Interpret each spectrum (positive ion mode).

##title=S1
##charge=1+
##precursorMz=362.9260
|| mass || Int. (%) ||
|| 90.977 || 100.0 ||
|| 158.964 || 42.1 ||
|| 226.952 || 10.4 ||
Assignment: Probably not a sample metabolite as such: salt cluster ion, C5H5O10Na6+. (p = 0.94). Retention time: 707 s.

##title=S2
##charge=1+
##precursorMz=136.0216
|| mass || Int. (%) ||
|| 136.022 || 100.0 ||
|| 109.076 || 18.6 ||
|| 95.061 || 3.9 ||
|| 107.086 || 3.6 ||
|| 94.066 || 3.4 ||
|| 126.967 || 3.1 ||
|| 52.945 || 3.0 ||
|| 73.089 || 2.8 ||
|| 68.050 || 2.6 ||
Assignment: Unknown. Retention time: 533 s.

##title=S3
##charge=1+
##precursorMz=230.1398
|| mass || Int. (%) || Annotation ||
|| 230.141 || 100.0 || precursor ||
|| 148.087 || 21.1 || C8H10N3+ (loss of C4H6N2) ||
|| 189.114 || 11.1 || C10H13N4+ (loss of C2H3N) ||
|| 149.071 || 7.6 ||  ||
|| 190.098 || 4.2 ||  ||
|| 211.126 || 3.7 ||  ||
|| 100.854 || 2.8 ||  ||
|| 214.200 || 2.8 ||  ||
|| 53.951 || 2.4 ||  ||
|| 58.066 || 2.4 || C3H8N+ ||
|| 71.016 || 2.3 ||  ||
Assignment: Ion formula probably C12H16N5+. (p = 0.56). Retention time: 706 s.

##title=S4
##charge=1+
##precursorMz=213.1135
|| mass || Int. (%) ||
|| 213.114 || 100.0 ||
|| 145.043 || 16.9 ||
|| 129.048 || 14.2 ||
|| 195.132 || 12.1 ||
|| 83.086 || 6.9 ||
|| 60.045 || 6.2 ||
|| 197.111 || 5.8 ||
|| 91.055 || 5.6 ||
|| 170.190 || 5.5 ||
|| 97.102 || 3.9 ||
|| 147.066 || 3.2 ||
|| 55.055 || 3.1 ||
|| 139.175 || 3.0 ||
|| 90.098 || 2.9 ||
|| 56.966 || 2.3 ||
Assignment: Ion formula C12H13N4+; adduct and structure open. Another ion of the same compound would help confirm this. Retention time: 707 s.

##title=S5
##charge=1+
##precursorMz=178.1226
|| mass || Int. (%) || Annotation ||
|| 178.123 || 100.0 || precursor ||
|| 119.049 || 50.6 || C8H7O+ (loss of C3H9N) ||
|| 155.975 || 29.9 ||  ||
|| 58.066 || 22.0 || C3H8N+ ||
|| 91.055 || 16.4 || C7H7+ (loss of C4H9NO) ||
|| 136.087 || 5.0 ||  ||
|| 141.959 || 4.6 ||  ||
|| 132.959 || 4.6 ||  ||
|| 102.949 || 4.1 ||  ||
|| 137.964 || 3.4 ||  ||
|| 137.108 || 3.3 ||  ||
|| 161.108 || 3.1 ||  ||
|| 142.967 || 2.7 ||  ||
|| 138.091 || 2.5 || C8H12NO+ (loss of C3H4) ||
|| 96.938 || 2.3 ||  ||
|| 120.053 || 2.2 ||  ||
|| 126.972 || 2.1 ||  ||
|| 137.082 || 2.1 ||  ||
Assignment: C11H16NO+; most likely C11H16NO as [M]+. No structure assigned. (p = 0.87). Retention time: 706 s.
Ranked candidates for C11H16NO [M]+: 0.15 trimethyl(phenacyl)azanium, C[N+](C)(C)CC(=O)c1ccccc1; 0.13 (2-formylphenyl)methyl-trimethylazanium, C[N+](C)(C)Cc1ccccc1C=O; 0.04 (4-formylphenyl)methyl-trimethylazanium, C[N+](C)(C)Cc1ccc(C=O)cc1; 0.68 other

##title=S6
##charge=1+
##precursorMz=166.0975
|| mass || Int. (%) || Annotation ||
|| 124.087 || 100.0 || C6H10N3+ (loss of C2H2O) ||
|| 166.098 || 61.7 || precursor ||
|| 115.964 || 34.9 ||  ||
|| 84.045 || 16.8 || C4H6NO+ (loss of C4H6N2) ||
|| 116.972 || 16.7 ||  ||
|| 133.975 || 16.5 ||  ||
|| 125.082 || 11.9 ||  ||
|| 83.061 || 10.2 || C4H7N2+ (loss of C4H5NO) ||
|| 149.071 || 9.2 || C8H9N2O+ (loss of NH3) ||
|| 125.090 || 8.9 ||  ||
|| 148.087 || 8.5 || C8H10N3+ (loss of H2O) ||
|| 102.956 || 7.3 ||  ||
|| 125.071 || 6.5 || C6H9N2O+ (loss of C2H3N) ||
|| 131.119 || 5.2 ||  ||
|| 128.990 || 5.1 ||  ||
Assignment: C8H12N3O+; most likely C8H11N3O as [M+H]+. No structure assigned. This scan alone may not settle the call. (p = 0.88). Retention time: 561 s.

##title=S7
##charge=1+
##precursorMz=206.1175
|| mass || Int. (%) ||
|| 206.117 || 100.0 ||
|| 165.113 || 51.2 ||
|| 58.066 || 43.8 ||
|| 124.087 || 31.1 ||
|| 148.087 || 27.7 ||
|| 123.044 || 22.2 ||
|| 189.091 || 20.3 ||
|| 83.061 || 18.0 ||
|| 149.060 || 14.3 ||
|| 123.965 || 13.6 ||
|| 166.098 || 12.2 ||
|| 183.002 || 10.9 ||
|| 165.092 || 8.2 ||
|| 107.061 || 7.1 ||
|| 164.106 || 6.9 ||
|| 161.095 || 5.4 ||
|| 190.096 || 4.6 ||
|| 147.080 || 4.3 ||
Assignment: Precursor loses NH3 to 189.091, C2H2O to 164.106. Fragments with one fitting formula: 166.098 C8H12N3O+, 165.113 C8H13N4+, 165.092 C10H13O2+, 148.087 C8H10N3+, 123.044 C7H7O2+, 83.061 C4H7N2+. Retention time: 708 s.

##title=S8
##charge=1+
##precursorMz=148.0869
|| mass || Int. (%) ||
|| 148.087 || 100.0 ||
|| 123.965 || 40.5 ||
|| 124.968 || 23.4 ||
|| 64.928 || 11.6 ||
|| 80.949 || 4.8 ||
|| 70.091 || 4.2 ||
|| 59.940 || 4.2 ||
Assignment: Ion formula probably C8H10N3+. Retention time: 557 s.

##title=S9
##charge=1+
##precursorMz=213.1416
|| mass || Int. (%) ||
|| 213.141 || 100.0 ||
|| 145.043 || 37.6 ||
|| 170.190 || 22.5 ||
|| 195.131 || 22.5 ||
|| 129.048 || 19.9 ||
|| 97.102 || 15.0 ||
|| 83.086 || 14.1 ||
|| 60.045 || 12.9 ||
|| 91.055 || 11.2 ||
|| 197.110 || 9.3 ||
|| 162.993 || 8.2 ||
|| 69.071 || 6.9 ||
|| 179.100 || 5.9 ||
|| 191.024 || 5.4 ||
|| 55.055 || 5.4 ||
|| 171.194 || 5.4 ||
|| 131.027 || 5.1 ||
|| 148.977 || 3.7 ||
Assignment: Precursor loses H2O to 195.131. Fragments with one fitting formula: 97.102 C7H13+, 83.086 C6H11+. Retention time: 708 s.

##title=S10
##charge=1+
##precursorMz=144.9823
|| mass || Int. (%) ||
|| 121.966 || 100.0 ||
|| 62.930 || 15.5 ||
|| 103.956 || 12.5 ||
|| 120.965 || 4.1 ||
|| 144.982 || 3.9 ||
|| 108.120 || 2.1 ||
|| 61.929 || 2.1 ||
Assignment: Likely inorganic or metal-containing ion. (p = 0.80). Retention time: 641 s.

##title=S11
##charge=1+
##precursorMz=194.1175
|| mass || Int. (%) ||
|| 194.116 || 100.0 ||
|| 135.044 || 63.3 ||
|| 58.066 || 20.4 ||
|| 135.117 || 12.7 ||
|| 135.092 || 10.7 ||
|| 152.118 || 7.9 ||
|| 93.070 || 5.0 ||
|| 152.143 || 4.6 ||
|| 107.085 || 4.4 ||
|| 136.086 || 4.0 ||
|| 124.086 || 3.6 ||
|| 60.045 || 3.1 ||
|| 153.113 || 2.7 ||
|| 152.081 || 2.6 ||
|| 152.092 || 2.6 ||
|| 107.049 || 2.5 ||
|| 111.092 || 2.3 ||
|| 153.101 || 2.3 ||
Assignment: Precursor loses C3H9N to 135.044. Fragments with one fitting formula: 152.118 C8H14N3+, 135.117 C10H15+, 135.092 C8H11N2+, 107.085 C8H11+, 93.070 C7H9+. Retention time: 707 s.

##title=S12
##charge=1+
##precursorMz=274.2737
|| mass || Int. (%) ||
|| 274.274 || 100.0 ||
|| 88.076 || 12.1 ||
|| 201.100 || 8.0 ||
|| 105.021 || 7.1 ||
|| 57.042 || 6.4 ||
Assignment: Ion formula probably C16H36NO2+. Retention time: 705 s.

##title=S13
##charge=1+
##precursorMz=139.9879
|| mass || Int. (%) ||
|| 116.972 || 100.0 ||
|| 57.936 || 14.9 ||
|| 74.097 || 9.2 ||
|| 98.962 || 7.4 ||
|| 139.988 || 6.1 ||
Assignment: Likely inorganic or metal-containing ion. This scan alone may not settle the call. (p = 0.78). Retention time: 543 s.

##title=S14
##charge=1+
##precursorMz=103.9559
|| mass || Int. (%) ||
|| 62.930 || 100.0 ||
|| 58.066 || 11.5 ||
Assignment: Likely inorganic or metal-containing ion. This scan alone may not settle the call. (p = 0.77). Retention time: 548 s.

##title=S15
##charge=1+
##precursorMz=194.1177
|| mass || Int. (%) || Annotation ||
|| 194.117 || 100.0 || precursor ||
|| 135.044 || 61.7 || C8H7O2+ (loss of C3H9N) ||
|| 58.066 || 22.2 || C3H8N+ ||
|| 107.049 || 4.5 || C7H7O+ (loss of C4H9NO) ||
|| 167.070 || 3.9 ||  ||
|| 127.014 || 3.5 ||  ||
|| 98.026 || 3.0 ||  ||
|| 89.060 || 2.9 ||  ||
|| 112.076 || 2.8 || C6H10NO+ (loss of C5H6O) ||
Assignment: Tentatively (4-carboxyphenyl)methyl-trimethylazanium, C[N+](C)(C)Cc1ccc(C(=O)O)cc1 (C11H16NO2, [M]+). (p = 0.57). Retention time: 532 s.
Ranked candidates for C11H16NO2 [M]+: 0.57 (4-carboxyphenyl)methyl-trimethylazanium, C[N+](C)(C)Cc1ccc(C(=O)O)cc1; 0.06 (3-carboxyphenyl)methyl-trimethylazanium, C[N+](C)(C)Cc1cccc(C(=O)O)c1; 0.37 other

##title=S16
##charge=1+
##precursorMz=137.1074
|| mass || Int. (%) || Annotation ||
|| 137.107 || 100.0 || precursor ||
|| 56.050 || 4.8 || C3H6N+ (loss of C5H7N) ||
|| 110.097 || 4.4 || C7H12N+ (loss of HCN) ||
|| 96.081 || 2.3 || C6H10N+ (loss of C2H3N) ||
|| 123.068 || 2.2 ||  ||
|| 109.077 || 2.1 || C6H9N2+ (loss of C2H4) ||
|| 95.061 || 2.0 || C5H7N2+ (loss of C3H6) ||
|| 96.045 || 1.9 ||  ||
|| 53.904 || 1.8 ||  ||
Assignment: Ion formula C8H13N2+; adduct and structure open. This scan alone may not settle the call. (p = 0.97). Retention time: 704 s.

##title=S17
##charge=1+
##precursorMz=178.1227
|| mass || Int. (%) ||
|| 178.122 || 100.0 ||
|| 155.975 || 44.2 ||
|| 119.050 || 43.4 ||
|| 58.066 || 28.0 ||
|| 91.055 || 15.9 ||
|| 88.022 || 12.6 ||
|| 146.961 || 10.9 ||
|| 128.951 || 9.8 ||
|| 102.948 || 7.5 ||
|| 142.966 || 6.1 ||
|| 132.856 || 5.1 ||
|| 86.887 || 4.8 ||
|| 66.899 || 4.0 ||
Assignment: Ion formula C11H16NO+; adduct and structure open. Retention time: 539 s.

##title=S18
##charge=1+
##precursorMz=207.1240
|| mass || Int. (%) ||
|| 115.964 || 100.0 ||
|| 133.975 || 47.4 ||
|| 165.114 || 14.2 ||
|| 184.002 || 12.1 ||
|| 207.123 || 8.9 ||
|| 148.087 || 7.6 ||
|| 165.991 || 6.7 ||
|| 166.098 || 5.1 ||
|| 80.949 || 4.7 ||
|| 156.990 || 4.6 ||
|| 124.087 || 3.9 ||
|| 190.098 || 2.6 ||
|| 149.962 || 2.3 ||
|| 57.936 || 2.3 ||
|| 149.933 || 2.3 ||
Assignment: Ion formula C10H15N4O+; adduct and structure open. Another ion of the same compound would help confirm this. Some main peaks are unassigned, so the spectrum may be mixed. Retention time: 533 s.

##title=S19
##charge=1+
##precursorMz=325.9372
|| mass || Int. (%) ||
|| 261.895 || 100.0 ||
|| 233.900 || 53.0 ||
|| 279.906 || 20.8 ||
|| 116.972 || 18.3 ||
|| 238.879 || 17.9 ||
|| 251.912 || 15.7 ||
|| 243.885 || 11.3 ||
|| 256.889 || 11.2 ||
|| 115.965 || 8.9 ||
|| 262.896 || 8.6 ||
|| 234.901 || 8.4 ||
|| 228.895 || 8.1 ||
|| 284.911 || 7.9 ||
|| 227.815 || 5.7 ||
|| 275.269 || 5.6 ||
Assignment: Likely inorganic or metal-containing ion. (p = 0.80). Retention time: 579 s.

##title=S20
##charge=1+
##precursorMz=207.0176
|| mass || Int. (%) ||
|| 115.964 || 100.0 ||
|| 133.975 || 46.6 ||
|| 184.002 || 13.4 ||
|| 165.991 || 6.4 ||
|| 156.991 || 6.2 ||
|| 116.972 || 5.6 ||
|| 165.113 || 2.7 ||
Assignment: Likely inorganic or metal-containing ion. This scan alone may not settle the call. (p = 0.78). Retention time: 575 s.

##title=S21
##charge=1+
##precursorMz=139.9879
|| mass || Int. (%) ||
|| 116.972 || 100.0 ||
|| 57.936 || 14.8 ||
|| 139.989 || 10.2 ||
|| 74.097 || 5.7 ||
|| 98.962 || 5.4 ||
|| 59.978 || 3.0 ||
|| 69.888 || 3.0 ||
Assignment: Likely inorganic or metal-containing ion. This scan alone may not settle the call. (p = 0.78). Retention time: 694 s.

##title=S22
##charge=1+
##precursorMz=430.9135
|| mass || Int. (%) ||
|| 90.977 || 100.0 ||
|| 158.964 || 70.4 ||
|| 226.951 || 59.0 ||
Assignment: Probably not a sample metabolite as such: salt cluster ion, C6H6O12Na7+. (p = 0.84). Retention time: 709 s.

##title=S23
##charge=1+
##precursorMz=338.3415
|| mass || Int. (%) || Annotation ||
|| 338.342 || 100.0 || precursor ||
|| 69.071 || 62.0 || C5H9+ ||
|| 97.101 || 57.8 || C7H13+ ||
|| 57.071 || 53.6 || C4H9+ ||
|| 83.086 || 51.7 || C6H11+ ||
|| 95.086 || 43.0 || C7H11+ ||
|| 303.304 || 41.0 || C22H39+ (loss of H2O + NH3) ||
|| 111.117 || 40.5 || C8H15+ ||
|| 71.086 || 37.9 || C5H11+ ||
|| 109.102 || 37.3 || C8H13+ ||
|| 149.132 || 33.1 || C11H17+ ||
|| 321.316 || 32.9 || C22H41O+ (loss of NH3) ||
|| 81.071 || 32.2 || C6H9+ ||
|| 114.092 || 26.8 || C6H12NO+ ||
|| 135.117 || 26.5 || C10H15+ ||
|| 107.086 || 23.4 || C8H11+ ||
|| 121.101 || 23.3 || C9H13+ ||
|| 100.076 || 21.7 || C5H10NO+ ||
Assignment: C22H44NO+; most likely C22H43NO as [M+H]+. No structure assigned. (p = 0.93). Retention time: 547 s.

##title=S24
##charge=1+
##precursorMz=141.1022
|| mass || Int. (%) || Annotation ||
|| 141.102 || 100.0 || precursor ||
|| 74.097 || 89.7 || C4H12N+ (loss of C3HNO) ||
|| 99.092 || 77.0 || C5H11N2+ (loss of C2H2O) ||
|| 59.061 || 33.5 || C2H7N2+ (loss of C5H6O) ||
|| 58.066 || 29.8 || C3H8N+ (loss of C4H5NO) ||
|| 100.113 || 19.5 ||  ||
|| 82.066 || 18.1 || C5H8N+ (loss of C2H5NO) ||
|| 118.968 || 16.7 ||  ||
|| 83.050 || 14.5 || C5H7O+ (loss of C2H6N2) ||
|| 98.072 || 13.7 ||  ||
|| 69.045 || 12.6 || C3H5N2+ (loss of C4H8O) ||
|| 100.076 || 12.0 || C5H10NO+ (loss of C2H3N) ||
|| 60.045 || 10.8 || C2H6NO+ (loss of C5H7N) ||
|| 98.097 || 10.6 || C6H12N+ (loss of HNCO) ||
|| 83.086 || 9.3 || C6H11+ (loss of CH2N2O) ||
|| 55.055 || 8.9 || C4H7+ (loss of C3H6N2O) ||
|| 75.101 || 8.7 ||  ||
|| 56.050 || 7.9 || C3H6N+ (loss of C4H7NO) ||
Assignment: C7H13N2O+; most likely C7H12N2O as [M+H]+. No structure assigned. (p = 0.89). Retention time: 708 s.

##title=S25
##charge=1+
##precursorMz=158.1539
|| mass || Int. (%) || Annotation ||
|| 158.154 || 100.0 || precursor ||
|| 102.092 || 35.8 || C5H12NO+ (loss of C4H8) ||
|| 90.977 || 14.8 ||  ||
|| 117.960 || 7.7 ||  ||
|| 57.071 || 6.4 || C4H9+ ||
|| 134.825 || 5.4 ||  ||
|| 63.952 || 4.9 ||  ||
Assignment: C9H20NO+; most likely C9H19NO as [M+H]+. No structure assigned. This scan alone may not settle the call. (p = 0.87). Retention time: 562 s.
Ranked candidates for C9H19NO [M+H]+: 0.30 N,N-dibutylformamide, CCCCN(C=O)CCCC; 0.05 N-tert-butyl-2,2-dimethylpropanamide, CC(C)(C)NC(=O)C(C)(C)C; 0.65 other

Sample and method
Source: Rattus norvegicus
Acquired on: Q Exactive
Study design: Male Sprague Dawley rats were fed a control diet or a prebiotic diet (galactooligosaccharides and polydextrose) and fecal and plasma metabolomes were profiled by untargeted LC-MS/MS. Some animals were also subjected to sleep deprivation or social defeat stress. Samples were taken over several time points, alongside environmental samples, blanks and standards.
This injection: sleep: ad libitum; latitude and longitude as deposited: 42.06 N, 87.67 W; material: blood plasma; treatment: prebiotic diet (GOS and polydextrose); extract: methanol-water methanol-water (4:1); time: time point 4; strain: Sprague Dawley; method: C18 reverse phase, positive mode, Q Exactive
Data set: ONR Primary - Stool and Plasma
Tags: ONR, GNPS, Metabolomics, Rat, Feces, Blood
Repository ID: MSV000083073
